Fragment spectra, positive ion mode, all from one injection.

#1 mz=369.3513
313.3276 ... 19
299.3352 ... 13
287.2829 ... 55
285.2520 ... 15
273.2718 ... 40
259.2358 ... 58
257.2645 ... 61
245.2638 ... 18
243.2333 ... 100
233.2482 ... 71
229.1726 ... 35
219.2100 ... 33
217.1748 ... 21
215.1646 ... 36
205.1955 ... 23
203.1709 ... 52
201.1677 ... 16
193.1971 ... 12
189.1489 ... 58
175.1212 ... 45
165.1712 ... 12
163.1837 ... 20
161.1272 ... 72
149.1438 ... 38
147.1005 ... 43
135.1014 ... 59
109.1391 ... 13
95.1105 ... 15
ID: The ion is C27H45+. This scan alone may not settle the call. Much of the strong signal is not assigned to this ion. It comes off at 29.1 min.

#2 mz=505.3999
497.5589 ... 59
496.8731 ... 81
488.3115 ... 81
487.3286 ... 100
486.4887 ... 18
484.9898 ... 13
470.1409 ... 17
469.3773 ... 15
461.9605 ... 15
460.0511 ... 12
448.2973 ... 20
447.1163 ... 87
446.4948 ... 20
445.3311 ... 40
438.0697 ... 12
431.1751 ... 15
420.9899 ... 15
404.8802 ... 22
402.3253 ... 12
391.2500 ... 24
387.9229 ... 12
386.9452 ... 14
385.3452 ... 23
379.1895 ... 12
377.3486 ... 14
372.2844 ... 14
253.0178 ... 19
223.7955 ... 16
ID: Tentative composition C30H53N2O4+. This scan alone may not settle the call. It comes off at 29.2 min.

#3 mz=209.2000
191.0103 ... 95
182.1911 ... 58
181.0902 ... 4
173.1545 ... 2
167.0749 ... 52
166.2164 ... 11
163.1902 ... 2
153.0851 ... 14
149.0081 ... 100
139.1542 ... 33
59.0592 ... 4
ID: Likely siloxane background ion. This scan alone may not settle the call. Estimated probability 0.87. It comes off at 29.3 min.

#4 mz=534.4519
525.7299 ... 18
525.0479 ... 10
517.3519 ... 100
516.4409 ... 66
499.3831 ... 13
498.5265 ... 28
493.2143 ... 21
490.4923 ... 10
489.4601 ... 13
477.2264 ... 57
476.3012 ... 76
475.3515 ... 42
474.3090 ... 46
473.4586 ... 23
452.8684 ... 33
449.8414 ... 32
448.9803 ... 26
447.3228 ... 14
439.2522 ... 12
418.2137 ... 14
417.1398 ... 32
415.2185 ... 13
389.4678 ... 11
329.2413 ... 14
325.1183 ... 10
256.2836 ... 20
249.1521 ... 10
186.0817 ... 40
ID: Tentative composition C33H60NO4+. It comes off at 29.4 min.

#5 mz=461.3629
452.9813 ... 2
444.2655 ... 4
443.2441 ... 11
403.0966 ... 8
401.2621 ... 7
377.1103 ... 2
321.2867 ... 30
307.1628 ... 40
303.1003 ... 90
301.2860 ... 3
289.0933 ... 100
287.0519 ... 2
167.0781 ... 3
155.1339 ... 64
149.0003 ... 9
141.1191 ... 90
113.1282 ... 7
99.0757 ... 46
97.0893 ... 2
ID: Tentative composition C29H49O4+. Another ion of the same compound would help confirm this. Much of the strong signal is not assigned to this ion. It comes off at 29.5 min.

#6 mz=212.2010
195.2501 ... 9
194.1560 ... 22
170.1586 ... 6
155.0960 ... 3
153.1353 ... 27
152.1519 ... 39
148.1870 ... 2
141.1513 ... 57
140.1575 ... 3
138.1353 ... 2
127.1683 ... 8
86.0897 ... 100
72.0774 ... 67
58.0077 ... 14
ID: Tentative composition C13H26NO+. Much of the strong signal is not assigned to this ion. It comes off at 29.8 min.

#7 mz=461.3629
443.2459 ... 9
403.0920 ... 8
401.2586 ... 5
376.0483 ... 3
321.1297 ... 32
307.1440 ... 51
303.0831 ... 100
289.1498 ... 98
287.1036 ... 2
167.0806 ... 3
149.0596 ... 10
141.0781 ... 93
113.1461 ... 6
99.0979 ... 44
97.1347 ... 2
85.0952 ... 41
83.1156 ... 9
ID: Tentative composition C29H49O4+. Another ion of the same compound would help confirm this. Much of the strong signal is not assigned to this ion. It comes off at 30.1 min.

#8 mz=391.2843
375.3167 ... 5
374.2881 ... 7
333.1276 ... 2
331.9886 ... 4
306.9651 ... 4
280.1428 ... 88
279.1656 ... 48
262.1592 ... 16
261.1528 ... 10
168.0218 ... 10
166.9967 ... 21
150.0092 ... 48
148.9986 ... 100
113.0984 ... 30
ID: Tentative composition C24H39O4+. This scan alone may not settle the call. Much of the strong signal is not assigned to this ion. It comes off at 30.3 min.

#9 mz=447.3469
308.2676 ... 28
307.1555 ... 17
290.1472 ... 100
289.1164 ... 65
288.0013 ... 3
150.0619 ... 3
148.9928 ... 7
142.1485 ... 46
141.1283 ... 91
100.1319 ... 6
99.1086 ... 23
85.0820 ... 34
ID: Tentative composition C28H47O4+. Much of the strong signal is not assigned to this ion. It comes off at 30.4 min.

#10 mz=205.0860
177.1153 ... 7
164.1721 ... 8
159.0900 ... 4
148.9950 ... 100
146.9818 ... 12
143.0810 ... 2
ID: The ion is C12H13O3+. This scan alone may not settle the call. Much of the strong signal is not assigned to this ion. It comes off at 30.7 min.

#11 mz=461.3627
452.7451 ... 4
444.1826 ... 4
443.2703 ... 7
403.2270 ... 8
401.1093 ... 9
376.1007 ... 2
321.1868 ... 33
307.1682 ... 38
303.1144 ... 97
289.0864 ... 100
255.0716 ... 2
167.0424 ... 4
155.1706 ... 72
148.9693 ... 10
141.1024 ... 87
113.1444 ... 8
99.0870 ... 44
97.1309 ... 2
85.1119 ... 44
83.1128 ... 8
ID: Tentative composition C29H49O4+. Another ion of the same compound would help confirm this. Much of the strong signal is not assigned to this ion. It comes off at 30.8 min.

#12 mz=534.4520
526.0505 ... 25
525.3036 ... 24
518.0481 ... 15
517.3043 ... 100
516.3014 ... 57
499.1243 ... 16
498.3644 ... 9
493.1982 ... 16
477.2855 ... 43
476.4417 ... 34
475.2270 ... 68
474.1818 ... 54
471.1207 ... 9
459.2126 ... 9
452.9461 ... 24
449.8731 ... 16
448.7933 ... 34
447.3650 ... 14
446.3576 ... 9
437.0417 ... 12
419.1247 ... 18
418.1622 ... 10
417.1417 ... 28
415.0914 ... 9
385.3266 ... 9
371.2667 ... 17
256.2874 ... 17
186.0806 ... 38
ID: Tentative composition C33H60NO4+. This scan alone may not settle the call. It comes off at 30.9 min.

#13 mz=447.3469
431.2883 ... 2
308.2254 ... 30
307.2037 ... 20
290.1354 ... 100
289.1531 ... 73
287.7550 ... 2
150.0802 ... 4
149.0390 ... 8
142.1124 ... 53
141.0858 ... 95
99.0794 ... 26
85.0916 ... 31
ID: Tentative composition C28H47O4+. This scan alone may not settle the call. Much of the strong signal is not assigned to this ion. It comes off at 30.9 min.

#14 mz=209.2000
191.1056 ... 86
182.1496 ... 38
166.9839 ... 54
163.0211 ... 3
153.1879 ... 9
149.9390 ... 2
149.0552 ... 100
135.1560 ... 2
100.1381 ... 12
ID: Likely siloxane background ion. This scan alone may not settle the call. Estimated probability 0.93. It comes off at 31.0 min.

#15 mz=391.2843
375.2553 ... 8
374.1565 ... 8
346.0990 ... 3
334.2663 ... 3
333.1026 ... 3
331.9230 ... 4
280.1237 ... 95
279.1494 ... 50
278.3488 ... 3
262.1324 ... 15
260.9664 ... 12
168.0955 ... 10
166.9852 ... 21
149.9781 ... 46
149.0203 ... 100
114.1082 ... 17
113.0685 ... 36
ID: Tentative composition C24H39O4+. Much of the strong signal is not assigned to this ion. It comes off at 31.0 min.

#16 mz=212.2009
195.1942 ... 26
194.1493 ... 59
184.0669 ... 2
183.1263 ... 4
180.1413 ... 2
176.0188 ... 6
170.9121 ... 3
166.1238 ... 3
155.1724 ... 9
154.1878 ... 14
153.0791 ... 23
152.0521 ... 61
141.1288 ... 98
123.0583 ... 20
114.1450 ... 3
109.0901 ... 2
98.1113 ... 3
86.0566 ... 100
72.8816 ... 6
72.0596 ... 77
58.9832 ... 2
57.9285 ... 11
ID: Tentative composition C13H26NO+. Much of the strong signal is not assigned to this ion. It comes off at 31.0 min.

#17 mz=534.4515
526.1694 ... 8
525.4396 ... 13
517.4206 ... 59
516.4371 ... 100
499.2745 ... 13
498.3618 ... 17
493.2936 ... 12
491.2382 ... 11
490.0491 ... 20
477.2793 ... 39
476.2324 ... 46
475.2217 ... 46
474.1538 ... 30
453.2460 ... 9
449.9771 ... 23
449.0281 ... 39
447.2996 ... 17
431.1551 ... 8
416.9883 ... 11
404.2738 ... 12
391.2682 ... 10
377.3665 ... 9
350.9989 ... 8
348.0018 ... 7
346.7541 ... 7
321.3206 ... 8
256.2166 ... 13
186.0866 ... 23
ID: Tentative composition C33H60NO4+. It comes off at 31.3 min.

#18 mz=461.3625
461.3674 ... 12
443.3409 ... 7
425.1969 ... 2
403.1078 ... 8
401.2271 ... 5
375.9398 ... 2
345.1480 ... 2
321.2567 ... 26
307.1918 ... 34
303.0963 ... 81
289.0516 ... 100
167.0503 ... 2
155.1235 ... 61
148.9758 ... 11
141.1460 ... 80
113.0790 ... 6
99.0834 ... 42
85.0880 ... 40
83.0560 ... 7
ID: Tentative composition C29H49O4+. Another ion of the same compound would help confirm this. Much of the strong signal is not assigned to this ion. It comes off at 31.5 min.

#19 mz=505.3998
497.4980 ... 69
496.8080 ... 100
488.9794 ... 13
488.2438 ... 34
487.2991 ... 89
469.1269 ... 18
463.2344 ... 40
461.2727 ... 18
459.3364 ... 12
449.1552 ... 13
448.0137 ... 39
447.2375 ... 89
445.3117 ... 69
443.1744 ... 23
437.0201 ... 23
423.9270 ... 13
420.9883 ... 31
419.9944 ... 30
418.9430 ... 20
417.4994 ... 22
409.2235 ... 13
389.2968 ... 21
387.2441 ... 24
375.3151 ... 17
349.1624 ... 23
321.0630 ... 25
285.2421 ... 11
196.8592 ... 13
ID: Tentative composition C30H53N2O4+. This scan alone may not settle the call. Much of the strong signal is not assigned to this ion. It comes off at 31.7 min.

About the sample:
Source: Homo sapiens
MS platform: LTQ Velos ETD
Material: cerebrospinal fluid
Method: LC-MS/MS lipidomics, positive mode
Clinical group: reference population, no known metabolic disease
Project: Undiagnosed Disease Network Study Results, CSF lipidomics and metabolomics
